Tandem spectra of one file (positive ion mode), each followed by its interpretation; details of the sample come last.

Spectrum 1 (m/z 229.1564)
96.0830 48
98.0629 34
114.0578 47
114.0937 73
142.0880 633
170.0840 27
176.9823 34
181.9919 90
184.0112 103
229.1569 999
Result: The ion is C11H21N2O3+. This scan alone may not settle the call. Observed at 22 s.

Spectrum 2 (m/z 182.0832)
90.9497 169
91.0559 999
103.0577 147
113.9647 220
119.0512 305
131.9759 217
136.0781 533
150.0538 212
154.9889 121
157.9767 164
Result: Best ion formula, uncertain: C6H16NO3S+. This scan alone may not settle the call. Much of the strong signal is not assigned to this ion. Observed at 30 s.

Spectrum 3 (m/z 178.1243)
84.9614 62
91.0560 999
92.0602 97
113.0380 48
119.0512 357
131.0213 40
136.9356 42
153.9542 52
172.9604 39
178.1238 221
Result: Best ion formula, uncertain: C11H16NO+. This scan alone may not settle the call. Much of the strong signal is not assigned to this ion. Observed at 132 s.

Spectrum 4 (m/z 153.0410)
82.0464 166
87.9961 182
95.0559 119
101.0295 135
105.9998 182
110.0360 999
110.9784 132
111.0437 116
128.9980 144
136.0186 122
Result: Ion C5H5N4O2+, likely [M+H]+ of C5H4N4O2; structure open. Much of the strong signal is not assigned to this ion. Observed at 24 s.

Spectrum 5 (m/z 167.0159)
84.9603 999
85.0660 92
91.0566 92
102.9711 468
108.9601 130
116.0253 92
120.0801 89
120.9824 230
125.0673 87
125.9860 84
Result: Likely inorganic or metal-containing ion. Observed at 109 s.

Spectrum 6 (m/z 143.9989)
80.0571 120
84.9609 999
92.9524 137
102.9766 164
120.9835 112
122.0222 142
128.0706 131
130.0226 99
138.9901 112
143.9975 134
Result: Likely inorganic or metal-containing ion. This scan alone may not settle the call. Observed at 59 s.

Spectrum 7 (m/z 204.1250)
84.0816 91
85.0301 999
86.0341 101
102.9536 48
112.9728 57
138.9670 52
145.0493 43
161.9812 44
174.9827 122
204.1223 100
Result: Best ion formula, uncertain: C9H18NO4+. This scan alone may not settle the call. Much of the strong signal is not assigned to this ion. Observed at 31 s.

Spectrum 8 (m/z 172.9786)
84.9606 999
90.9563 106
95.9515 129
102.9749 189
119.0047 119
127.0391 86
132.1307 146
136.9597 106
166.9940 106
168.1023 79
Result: Likely inorganic or metal-containing ion. This scan alone may not settle the call. Observed at 74 s.

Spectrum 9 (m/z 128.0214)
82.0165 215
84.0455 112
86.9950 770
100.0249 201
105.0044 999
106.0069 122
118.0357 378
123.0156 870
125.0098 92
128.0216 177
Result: Mass differences fit CH2O2 to 82.0165. No confident formula. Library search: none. Observed at 19 s.

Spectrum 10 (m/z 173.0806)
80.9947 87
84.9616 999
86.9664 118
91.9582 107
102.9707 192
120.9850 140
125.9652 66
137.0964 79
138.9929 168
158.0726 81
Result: Likely inorganic or metal-containing ion. Observed at 72 s.

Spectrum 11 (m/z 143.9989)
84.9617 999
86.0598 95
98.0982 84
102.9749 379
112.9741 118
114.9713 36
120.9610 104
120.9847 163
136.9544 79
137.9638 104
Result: Likely inorganic or metal-containing ion. Observed at 90 s.

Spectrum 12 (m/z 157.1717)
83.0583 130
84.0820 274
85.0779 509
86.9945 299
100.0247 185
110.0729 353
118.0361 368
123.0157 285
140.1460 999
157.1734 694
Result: Mass differences fit NH3 to 140.1460. Low-mass fragments fit 84.0820 C5H10N+. Often a marker: 84.0820 (lysine or pipecolate immonium); isomers are possible. No confident formula. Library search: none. Observed at 18 s.

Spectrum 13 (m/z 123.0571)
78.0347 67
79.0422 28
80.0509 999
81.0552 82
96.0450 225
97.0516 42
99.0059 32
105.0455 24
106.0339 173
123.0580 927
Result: Mass differences fit HCN to 96.0450, HNCO to 80.0509. Low-mass fragments fit 80.0509 C5H6N+, 78.0347 C5H4N+. No confident formula. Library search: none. Observed at 55 s.

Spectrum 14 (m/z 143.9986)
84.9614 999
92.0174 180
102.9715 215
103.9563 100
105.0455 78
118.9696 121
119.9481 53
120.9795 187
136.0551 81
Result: Likely inorganic or metal-containing ion. Observed at 34 s.

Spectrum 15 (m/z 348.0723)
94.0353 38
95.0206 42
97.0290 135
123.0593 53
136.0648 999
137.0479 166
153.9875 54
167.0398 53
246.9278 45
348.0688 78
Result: The ion is C10H15N5O7P+. Observed at 26 s.

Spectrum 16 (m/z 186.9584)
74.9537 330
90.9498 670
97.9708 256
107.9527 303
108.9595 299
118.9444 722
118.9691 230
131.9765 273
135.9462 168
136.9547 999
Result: Likely inorganic or metal-containing ion. Observed at 13 s.

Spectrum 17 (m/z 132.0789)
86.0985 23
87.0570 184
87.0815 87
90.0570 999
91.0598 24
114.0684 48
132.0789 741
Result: Mass differences fit CH3NO to 87.0570. Low-mass fragments fit 87.0815 C5H11O+. No confident formula. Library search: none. Observed at 18 s.

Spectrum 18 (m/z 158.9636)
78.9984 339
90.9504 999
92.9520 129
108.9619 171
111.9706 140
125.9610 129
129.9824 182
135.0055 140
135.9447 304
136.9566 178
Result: Likely inorganic or metal-containing ion. This scan alone may not settle the call. Observed at 111 s.

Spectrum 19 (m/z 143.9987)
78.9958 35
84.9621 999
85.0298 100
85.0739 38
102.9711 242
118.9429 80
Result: Likely inorganic or metal-containing ion. Observed at 123 s.

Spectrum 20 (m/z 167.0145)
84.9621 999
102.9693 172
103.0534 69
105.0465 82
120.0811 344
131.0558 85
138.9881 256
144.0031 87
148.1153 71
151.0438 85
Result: Reads as calcium adduct ion (CaC5H7N2O2+). This scan alone may not settle the call. Observed at 74 s.

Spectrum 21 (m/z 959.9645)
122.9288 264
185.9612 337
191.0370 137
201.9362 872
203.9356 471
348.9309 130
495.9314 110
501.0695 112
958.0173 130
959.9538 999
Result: No confident formula. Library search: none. Observed at 15 s.

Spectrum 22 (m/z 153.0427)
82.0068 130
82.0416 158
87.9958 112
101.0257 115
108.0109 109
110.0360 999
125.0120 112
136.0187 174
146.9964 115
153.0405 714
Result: Mass differences fit HNCO to 110.0360. No confident formula. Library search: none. Observed at 31 s.

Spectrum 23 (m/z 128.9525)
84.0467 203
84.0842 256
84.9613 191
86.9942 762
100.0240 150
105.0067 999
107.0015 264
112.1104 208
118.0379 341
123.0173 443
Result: No confident formula. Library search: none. Observed at 37 s.

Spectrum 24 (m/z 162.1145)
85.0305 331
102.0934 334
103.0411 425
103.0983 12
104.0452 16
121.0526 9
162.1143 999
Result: Mass differences fit C3H9N to 103.0411, C2H4O2 to 102.0934. No confident formula. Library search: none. Observed at 17 s.

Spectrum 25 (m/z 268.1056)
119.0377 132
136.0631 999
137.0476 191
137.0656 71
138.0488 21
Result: Likely Adenosine, Nc1ncnc2c1ncn2C1OC(CO)C(O)C1O or a close isomer (C10H13N5O4, [M+H]+). Observed at 52 s.
Chance of each structure for C10H13N5O4 [M+H]+: Adenosine, Nc1ncnc2c1ncn2C1OC(CO)C(O)C1O 46% | something else 54%

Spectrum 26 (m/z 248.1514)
82.0140 108
85.0297 999 C4H5O2+
85.0635 111 C5H9O+
129.0259 134
133.0256 118
144.1039 108
154.9451 118
174.9869 124
189.0716 111
208.9744 118
Result: A weak lead: CAR 4:0;O, C11H21NO5, [M+H]+. This scan alone may not settle the call. Observed at 32 s.

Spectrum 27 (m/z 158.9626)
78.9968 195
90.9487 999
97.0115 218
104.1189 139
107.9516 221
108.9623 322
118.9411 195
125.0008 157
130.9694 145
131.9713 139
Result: Likely inorganic or metal-containing ion. This scan alone may not settle the call. Observed at 79 s.

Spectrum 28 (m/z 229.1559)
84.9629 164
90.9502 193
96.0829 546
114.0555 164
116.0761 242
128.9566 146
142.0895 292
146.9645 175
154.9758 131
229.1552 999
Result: Best ion formula, uncertain: C11H21N2O3+. This scan alone may not settle the call. Much of the strong signal is not assigned to this ion. Observed at 52 s.

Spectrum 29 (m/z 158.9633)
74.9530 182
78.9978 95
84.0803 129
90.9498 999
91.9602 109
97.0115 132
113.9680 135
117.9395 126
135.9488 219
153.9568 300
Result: Likely inorganic or metal-containing ion. Observed at 47 s.

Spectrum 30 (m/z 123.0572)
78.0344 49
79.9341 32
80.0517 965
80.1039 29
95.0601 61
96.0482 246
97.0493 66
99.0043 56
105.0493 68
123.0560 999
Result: Mass differences fit HNCO to 80.0517. Low-mass fragments fit 78.0344 C5H4N+. No confident formula. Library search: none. Observed at 90 s.

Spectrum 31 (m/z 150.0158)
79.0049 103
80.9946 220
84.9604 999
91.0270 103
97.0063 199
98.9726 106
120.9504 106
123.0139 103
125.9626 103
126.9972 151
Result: Likely inorganic or metal-containing ion. This scan alone may not settle the call. Observed at 115 s.

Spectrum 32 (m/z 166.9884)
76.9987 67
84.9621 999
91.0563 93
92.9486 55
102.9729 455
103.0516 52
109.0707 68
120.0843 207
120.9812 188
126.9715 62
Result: Likely inorganic or metal-containing ion. Observed at 72 s.

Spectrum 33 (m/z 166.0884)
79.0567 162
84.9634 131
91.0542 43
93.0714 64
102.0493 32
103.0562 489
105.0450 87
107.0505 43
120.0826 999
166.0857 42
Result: Mass differences fit CH2O2 to 120.0826. Low-mass fragments fit 93.0714 C7H9+. No confident formula. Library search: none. Observed at 59 s.

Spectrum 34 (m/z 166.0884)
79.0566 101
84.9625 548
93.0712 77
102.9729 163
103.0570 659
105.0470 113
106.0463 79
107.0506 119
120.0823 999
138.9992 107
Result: Mass differences fit CH2O2 to 120.0823. Low-mass fragments fit 93.0712 C7H9+. No confident formula. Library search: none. Observed at 37 s.

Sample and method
Organism or sample type: Mus musculus
Mass spectrometer: maXis
Material: heart tissue
Health: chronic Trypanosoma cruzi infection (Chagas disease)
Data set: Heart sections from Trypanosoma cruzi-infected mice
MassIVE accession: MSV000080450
